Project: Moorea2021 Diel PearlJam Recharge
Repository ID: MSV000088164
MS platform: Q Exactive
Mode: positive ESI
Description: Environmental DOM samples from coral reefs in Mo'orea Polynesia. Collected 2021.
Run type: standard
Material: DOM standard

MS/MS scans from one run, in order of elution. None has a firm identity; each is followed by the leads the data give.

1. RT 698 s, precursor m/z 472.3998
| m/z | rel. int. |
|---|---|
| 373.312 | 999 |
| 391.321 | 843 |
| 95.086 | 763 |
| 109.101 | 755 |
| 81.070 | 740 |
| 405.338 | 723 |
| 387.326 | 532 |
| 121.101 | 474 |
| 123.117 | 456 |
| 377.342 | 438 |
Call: Likely formula C27H50O5 ([M+NH4]+, ion C27H54NO5+).
Annotated peaks: m/z 81.070 C6H9+ | m/z 95.086 C7H11+ | m/z 109.101 C8H13+ | m/z 121.101 C9H13+ | m/z 123.117 C9H15+ | m/z 377.342 C25H45O2+ | m/z 387.326 C26H43O2+ | m/z 391.321 C25H43O3+ | m/z 405.338 C26H45O3+

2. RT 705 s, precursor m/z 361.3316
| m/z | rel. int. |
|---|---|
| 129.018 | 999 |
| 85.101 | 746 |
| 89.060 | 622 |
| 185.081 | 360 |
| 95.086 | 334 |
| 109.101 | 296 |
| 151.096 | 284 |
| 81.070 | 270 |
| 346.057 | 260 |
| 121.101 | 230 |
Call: Ion formula C21H45O4+; adduct and structure open.
Annotated peaks: m/z 81.070 C6H9+ | m/z 85.101 C6H13+ | m/z 95.086 C7H11+ | m/z 109.101 C8H13+ | m/z 121.101 C9H13+ | m/z 151.096 C6H15O4+

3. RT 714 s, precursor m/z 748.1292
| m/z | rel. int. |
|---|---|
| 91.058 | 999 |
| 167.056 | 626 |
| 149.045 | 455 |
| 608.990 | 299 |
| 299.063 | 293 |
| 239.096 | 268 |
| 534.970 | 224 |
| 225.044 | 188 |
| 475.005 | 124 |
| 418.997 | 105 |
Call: Likely siloxane background ion.

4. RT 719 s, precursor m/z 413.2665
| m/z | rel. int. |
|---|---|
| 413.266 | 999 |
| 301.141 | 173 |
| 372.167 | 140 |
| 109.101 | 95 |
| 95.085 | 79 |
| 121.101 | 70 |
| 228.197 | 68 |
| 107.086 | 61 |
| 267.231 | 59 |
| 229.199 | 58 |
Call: Ion formula probably C24H38NaO4+.
Annotated peaks: m/z 95.085 C7H11+ | m/z 107.086 C8H11+ | m/z 109.101 C8H13+ | m/z 121.101 C9H13+ | m/z 267.231 C17H31O2+ | m/z 301.141 C16H22NaO4+ | m/z 413.266 C24H38NaO4+ precursor
Structure candidates for C24H38O4 [M+Na]+, most likely first: Diisooctyl phthalate, CC(C)CCCCCOC(=O)c1ccccc1C(=O)OCCCCCC(C)C: 30% | Dioctyl Phthalate, CCCCCCCCOC(=O)c1ccccc1C(=O)OCCCCCCCC: 4% | something else: 66%

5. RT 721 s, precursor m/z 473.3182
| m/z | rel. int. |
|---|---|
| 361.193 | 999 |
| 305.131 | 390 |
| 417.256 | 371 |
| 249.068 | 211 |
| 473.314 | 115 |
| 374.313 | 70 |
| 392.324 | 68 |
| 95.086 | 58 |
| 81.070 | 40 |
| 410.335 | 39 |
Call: Likely formula C29H45O3P ([M+H]+, ion C29H46O3P+).
Annotated peaks: m/z 81.070 C6H9+ | m/z 95.086 C7H11+ | m/z 249.068 C13H14O3P+ | m/z 305.131 C17H22O3P+ | m/z 361.193 C21H30O3P+ | m/z 417.256 C25H38O3P+ | m/z 473.314 C29H46O3P+ precursor
Structure candidates for C29H45O3P [M+H]+, most likely first: CC(C)(C)c1ccc(OP(C)(=O)Oc2ccc(C(C)(C)C)cc2C(C)(C)C)c(C(C)(C)C)c1: 25% | bis(2,4-ditert-butylphenyl) methyl phosphite, COP(Oc1ccc(C(C)(C)C)cc1C(C)(C)C)Oc1ccc(C(C)(C)C)cc1C(C)(C)C: 14% | Cc1cc(C(C)(C)C)c(OP(O)Oc2ccc(C(C)(C)C)cc2C(C)(C)C)c(C(C)(C)C)c1: 11% | something else: 50%

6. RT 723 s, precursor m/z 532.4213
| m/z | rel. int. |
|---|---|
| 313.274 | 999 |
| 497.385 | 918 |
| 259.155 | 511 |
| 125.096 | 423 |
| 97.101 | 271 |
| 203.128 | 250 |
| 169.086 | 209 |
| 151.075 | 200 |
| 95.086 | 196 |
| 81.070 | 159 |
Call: Likely formula C29H54O7 ([M+NH4]+, ion C29H58NO7+). Likely class: Glycerolipids.
Annotated peaks: m/z 81.070 C6H9+ | m/z 95.086 C7H11+ | m/z 97.101 C7H13+ | m/z 125.096 C8H13O+ | m/z 151.075 C9H11O2+ | m/z 169.086 C9H13O3+ | m/z 203.128 C10H19O4+ | m/z 259.155 C13H23O5+ | m/z 313.274 C19H37O3+ | m/z 497.385 C29H53O6+
Structure candidates for C29H54O7 [M+NH4]+, most likely first: CCCCCCCCCCCCCCCC(=O)OCC(CO)OC(=O)CCCCCCCC(=O)OC (in silico): 5% | CCCCCCCCCCCCCCCC(=O)OC(CO)COC(=O)CCCCCCCC(=O)OC (in silico): 5% | something else: 90%

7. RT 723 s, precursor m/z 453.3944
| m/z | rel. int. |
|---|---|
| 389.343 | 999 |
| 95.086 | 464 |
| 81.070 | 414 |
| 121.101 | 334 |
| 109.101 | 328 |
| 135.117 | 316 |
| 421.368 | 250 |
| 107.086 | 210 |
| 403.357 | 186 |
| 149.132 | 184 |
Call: Likely formula C28H52O4 ([M+H]+, ion C28H53O4+). Likely class: Fatty Acyls.
Annotated peaks: m/z 81.070 C6H9+ | m/z 95.086 C7H11+ | m/z 107.086 C8H11+ | m/z 109.101 C8H13+ | m/z 121.101 C9H13+ | m/z 135.117 C10H15+ | m/z 149.132 C11H17+ | m/z 403.357 C27H47O2+ | m/z 421.368 C27H49O3+
Structure candidates for C28H52O4 [M+H]+, most likely first: dimethyl hexacos-13-enedioate, COC(=O)CCCCCCCCCCCC=CCCCCCCCCCCCC(=O)OC: 45% | something else: 55%

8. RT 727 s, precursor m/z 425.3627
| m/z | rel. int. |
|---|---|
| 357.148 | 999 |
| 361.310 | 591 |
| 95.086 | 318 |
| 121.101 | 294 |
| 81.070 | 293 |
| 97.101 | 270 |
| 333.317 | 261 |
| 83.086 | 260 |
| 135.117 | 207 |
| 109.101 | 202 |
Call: Likely formula C26H48O4 ([M+H]+, ion C26H49O4+). Likely class: Fatty Acyls.
Annotated peaks: m/z 81.070 C6H9+ | m/z 83.086 C6H11+ | m/z 95.086 C7H11+ | m/z 97.101 C7H13+ | m/z 109.101 C8H13+ | m/z 121.101 C9H13+ | m/z 135.117 C10H15+ | m/z 361.310 C24H41O2+
Structure candidates for C26H48O4 [M+H]+, most likely first: dimethyl tetracos-12-enedioate, COC(=O)CCCCCCCCCCC=CCCCCCCCCCCC(=O)OC: 18% | something else: 82%
